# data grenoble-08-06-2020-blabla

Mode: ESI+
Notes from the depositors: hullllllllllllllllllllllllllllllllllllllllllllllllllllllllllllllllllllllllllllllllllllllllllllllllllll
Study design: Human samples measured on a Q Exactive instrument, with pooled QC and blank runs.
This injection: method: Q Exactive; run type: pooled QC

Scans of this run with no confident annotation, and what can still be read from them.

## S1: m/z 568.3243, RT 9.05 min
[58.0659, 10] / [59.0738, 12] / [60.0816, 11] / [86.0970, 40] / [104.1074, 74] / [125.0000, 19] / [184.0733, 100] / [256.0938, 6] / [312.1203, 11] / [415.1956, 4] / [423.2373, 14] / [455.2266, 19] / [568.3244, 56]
Tentatively the lipid PC 18:1;O2 (C26H50NO10P, [M+H]+).
Peak formulas, by exact mass: 58.0659 C3H8N+ | 60.0816 C3H10N+ | 86.0970 C5H12N+ | 104.1074 C5H14NO+ | 125.0000 C2H6O4P+ | 184.0733 C5H15NO4P+ | 312.1203 C15H20O7+• | 568.3244 precursor

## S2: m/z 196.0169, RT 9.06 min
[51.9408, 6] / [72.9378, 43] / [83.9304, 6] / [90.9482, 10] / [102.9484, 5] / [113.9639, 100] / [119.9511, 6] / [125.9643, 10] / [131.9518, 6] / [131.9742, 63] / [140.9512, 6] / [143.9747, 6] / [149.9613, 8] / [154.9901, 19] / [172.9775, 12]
Likely inorganic or metal-containing ion.

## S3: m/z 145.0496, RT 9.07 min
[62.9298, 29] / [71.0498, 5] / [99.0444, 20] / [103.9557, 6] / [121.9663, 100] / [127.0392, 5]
Ion formula C6H9O4+; adduct and structure open. Some main peaks are unassigned, so the spectrum may be mixed.

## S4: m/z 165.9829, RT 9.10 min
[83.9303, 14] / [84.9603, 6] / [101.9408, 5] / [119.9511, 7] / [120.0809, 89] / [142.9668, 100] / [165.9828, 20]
Reads as chromium adduct ion (CrC4H6N2O2+).

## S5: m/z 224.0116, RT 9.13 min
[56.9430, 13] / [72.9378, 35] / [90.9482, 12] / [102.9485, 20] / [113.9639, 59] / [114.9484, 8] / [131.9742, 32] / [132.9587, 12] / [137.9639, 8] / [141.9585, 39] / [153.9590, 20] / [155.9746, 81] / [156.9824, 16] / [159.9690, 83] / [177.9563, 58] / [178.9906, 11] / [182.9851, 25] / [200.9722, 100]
Likely inorganic or metal-containing ion.

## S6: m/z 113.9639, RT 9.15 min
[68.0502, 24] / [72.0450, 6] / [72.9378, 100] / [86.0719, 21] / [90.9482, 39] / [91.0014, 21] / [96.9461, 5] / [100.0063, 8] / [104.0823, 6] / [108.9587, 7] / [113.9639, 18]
Reads as iron adduct ion (FeC2H4NO+).

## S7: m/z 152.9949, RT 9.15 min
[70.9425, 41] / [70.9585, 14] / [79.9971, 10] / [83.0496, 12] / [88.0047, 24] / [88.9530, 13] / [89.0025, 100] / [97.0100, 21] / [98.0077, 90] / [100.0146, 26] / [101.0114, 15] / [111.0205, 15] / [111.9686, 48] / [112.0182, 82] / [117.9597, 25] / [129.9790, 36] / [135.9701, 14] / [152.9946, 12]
Mass differences fit NH3 to 135.9701.

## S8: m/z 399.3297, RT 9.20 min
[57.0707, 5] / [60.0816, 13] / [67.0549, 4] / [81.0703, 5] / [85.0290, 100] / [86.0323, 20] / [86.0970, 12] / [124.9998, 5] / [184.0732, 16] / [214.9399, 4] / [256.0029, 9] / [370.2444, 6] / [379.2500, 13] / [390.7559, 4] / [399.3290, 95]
Ion formula C23H44NO4+; adduct and structure open. Class: Fatty Acyls. What was isolated is the M+1 isotope of that ion.
